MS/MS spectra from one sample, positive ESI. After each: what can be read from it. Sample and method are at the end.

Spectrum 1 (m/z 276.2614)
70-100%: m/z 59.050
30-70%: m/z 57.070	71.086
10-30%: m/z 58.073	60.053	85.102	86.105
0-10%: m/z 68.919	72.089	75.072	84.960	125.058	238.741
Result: Ion C16H35O3+, likely [M+H]+ of C16H34O3; structure open. What was isolated is the M+1 isotope of that ion. Eluted at 486 s. Collision energy 35.

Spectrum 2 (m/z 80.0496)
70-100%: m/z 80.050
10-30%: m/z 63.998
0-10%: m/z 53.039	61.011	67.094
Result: Tentative composition C5H6N+. Eluted at 486 s. Collision energy 35.

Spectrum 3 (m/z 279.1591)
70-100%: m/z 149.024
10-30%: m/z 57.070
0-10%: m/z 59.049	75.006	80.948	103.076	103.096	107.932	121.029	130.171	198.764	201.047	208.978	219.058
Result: Likely Dibutyl phthalate, CCCCOC(=O)c1ccccc1C(=O)OCCCC or a close isomer (C16H22O4, [M+H]+). Eluted at 486 s. Collision energy 35.
Fragment ions: 149.024 = C8H5O3+ | 57.070 = C4H9+
Possible structures for C16H22O4 [M+H]+ (probability): Dibutyl phthalate, CCCCOC(=O)c1ccccc1C(=O)OCCCC, p=82% | Diisobutyl phthalate, CC(C)COC(=O)c1ccccc1C(=O)OCC(C)C, p=6% | other, p=12%

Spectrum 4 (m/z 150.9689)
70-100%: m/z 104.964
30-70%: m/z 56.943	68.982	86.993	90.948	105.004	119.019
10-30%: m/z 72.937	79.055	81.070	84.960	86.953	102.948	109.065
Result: Likely iron adduct ion: FeC2H7O4+. Eluted at 486 s. Collision energy 35.

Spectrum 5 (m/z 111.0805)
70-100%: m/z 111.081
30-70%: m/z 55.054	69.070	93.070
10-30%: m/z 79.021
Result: Ion C7H11O+, likely [M+H]+ of C7H10O; structure open. The spectrum may be mixed. Eluted at 486 s. Collision energy 35.
Fragment ions: 111.081 = C7H11O+ (precursor) | 93.070 = C7H9+ loss of H2O | 69.070 = C5H9+ loss of C2H2O | 55.054 = C4H7+ loss of C3H4O
Possible structures for C7H12O2 [M+H-H2O]+ (probability): 5-propyloxolan-2-one, CCCC1CCC(=O)O1, p=16% | other, p=84%

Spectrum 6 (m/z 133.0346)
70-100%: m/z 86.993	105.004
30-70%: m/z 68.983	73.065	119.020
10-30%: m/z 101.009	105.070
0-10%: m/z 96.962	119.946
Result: Likely magnesium adduct ion: MgC3H9O4+. The spectrum may be mixed. Eluted at 487 s. Collision energy 35.

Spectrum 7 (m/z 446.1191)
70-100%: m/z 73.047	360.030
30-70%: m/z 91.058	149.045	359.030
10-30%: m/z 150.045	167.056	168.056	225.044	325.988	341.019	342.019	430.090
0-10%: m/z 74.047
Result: Reads as siloxane background ion. Eluted at 488 s. Collision energy 35.

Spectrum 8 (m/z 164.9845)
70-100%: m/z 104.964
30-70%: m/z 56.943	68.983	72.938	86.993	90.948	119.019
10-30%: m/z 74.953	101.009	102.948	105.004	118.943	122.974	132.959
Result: Reads as inorganic or metal-containing ion. Eluted at 488 s. Collision energy 35.

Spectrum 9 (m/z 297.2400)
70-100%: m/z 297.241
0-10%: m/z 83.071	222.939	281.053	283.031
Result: Reads as siloxane background ion. This scan alone may not settle the call. Eluted at 489 s. Collision energy 35.

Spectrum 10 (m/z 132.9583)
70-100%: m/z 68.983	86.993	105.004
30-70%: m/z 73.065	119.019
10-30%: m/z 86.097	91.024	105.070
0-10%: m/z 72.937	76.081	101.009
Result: No confident match or formula. Eluted at 489 s. Collision energy 35.

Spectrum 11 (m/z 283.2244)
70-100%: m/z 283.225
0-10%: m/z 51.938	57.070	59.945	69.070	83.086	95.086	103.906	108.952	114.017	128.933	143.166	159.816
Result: The ion is C15H32NaO3+. This ion alone may not settle the call. Eluted at 489 s. Collision energy 35.

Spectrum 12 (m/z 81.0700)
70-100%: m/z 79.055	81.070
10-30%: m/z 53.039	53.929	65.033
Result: The ion is C6H9+. May be an in-source fragment. Eluted at 490 s. Collision energy 35.

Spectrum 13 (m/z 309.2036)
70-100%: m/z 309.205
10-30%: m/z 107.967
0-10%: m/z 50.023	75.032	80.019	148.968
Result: The ion is C16H30NaO4+. This ion alone may not settle the call. Eluted at 490 s. Collision energy 35.

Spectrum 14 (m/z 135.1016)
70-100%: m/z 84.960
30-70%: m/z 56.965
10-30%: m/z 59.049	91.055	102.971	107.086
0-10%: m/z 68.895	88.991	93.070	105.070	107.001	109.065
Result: Tentative composition C6H15O3+. Much of the strong signal is not assigned to this ion. The spectrum may be mixed. Eluted at 490 s. Collision energy 35.

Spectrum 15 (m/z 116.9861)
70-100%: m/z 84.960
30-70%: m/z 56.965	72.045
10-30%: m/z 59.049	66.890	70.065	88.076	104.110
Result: Reads as inorganic or metal-containing ion. This scan alone may not settle the call. Eluted at 491 s. Collision energy 35.

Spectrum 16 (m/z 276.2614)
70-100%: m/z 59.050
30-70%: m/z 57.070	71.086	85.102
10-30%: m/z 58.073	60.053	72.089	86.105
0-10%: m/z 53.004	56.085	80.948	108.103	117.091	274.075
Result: Ion C16H35O3+, likely [M+H]+ of C16H34O3; structure open. What was isolated is the M+1 isotope of that ion. Eluted at 491 s. Collision energy 35.

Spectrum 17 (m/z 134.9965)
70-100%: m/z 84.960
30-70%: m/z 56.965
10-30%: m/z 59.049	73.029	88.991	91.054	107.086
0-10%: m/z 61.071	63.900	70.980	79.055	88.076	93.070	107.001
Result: Reads as metal adduct ion. The spectrum may be mixed. Eluted at 491 s. Collision energy 35.

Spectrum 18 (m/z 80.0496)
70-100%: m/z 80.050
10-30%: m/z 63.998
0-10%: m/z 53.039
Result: Tentative composition C5H6N+. Eluted at 491 s. Collision energy 35.

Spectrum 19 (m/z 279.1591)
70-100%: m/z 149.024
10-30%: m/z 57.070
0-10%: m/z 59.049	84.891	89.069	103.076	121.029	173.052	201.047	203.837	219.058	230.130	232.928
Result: Likely Dibutyl phthalate, CCCCOC(=O)c1ccccc1C(=O)OCCCC or a close isomer (C16H22O4, [M+H]+). Likely class: Benzene and substituted derivatives. Eluted at 491 s. Collision energy 35.
Fragment ions: 149.024 = C8H5O3+ | 121.029 = C7H5O2+ | 57.070 = C4H9+
Possible structures for C16H22O4 [M+H]+ (probability): Dibutyl phthalate, CCCCOC(=O)c1ccccc1C(=O)OCCCC, p=82% | Diisobutyl phthalate, CC(C)COC(=O)c1ccccc1C(=O)OCC(C)C, p=6% | other, p=12%

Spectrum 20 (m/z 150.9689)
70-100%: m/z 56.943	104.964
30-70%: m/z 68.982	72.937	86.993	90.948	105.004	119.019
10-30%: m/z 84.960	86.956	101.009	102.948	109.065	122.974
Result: Likely iron adduct ion: FeC2H7O4+. Eluted at 491 s. Collision energy 35.

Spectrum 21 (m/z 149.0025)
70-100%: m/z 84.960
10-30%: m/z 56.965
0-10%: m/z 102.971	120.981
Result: Reads as inorganic or metal-containing ion. The spectrum may be mixed. Eluted at 492 s. Collision energy 35.

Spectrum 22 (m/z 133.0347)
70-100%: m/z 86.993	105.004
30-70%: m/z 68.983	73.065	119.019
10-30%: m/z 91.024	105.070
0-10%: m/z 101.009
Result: Likely magnesium adduct ion: MgC3H9O4+. The spectrum may be mixed. Eluted at 493 s. Collision energy 35.

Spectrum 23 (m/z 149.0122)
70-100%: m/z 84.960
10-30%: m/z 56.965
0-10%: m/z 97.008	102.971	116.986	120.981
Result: Likely calcium adduct ion: CaC3H9O4+. Eluted at 493 s. Collision energy 35.

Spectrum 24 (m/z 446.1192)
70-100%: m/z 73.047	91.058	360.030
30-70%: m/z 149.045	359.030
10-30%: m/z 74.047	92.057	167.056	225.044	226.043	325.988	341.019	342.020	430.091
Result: Reads as siloxane background ion. Eluted at 493 s. Collision energy 35.

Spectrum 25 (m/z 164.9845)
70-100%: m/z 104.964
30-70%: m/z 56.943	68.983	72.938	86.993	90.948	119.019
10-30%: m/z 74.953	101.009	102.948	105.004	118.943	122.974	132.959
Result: Reads as inorganic or metal-containing ion. Eluted at 493 s. Collision energy 35.

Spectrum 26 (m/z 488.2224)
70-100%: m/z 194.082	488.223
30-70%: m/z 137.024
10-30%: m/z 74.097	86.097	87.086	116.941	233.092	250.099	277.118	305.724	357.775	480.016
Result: Ion C24H31N4O7+, likely [M+H]+ of C24H30N4O7; structure open. What was isolated is the M+1 isotope of that ion. Eluted at 493 s. Collision energy 35.

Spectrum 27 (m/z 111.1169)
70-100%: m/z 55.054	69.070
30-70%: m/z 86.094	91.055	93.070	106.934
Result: The ion is C8H15+. This scan alone may not settle the call. Eluted at 493 s. Collision energy 35.
Fragment ions: 69.070 = C5H9+ loss of C3H6 | 55.054 = C4H7+ loss of C4H8

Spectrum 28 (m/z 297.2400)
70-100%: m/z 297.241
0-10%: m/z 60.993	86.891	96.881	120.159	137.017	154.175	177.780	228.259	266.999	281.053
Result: Reads as siloxane background ion. This scan alone may not settle the call. Eluted at 494 s. Collision energy 35.

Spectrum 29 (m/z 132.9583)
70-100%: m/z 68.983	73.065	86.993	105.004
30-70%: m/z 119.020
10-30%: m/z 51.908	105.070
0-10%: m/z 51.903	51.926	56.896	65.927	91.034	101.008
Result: Unassigned. Eluted at 494 s. Collision energy 35.

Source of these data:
Organism or sample type: Vibrio cholerae
Instrument: Thermo Fusion Orbitrap
Method: rp pos
Strain: N16961 background
Material: bacterial cells
Sample: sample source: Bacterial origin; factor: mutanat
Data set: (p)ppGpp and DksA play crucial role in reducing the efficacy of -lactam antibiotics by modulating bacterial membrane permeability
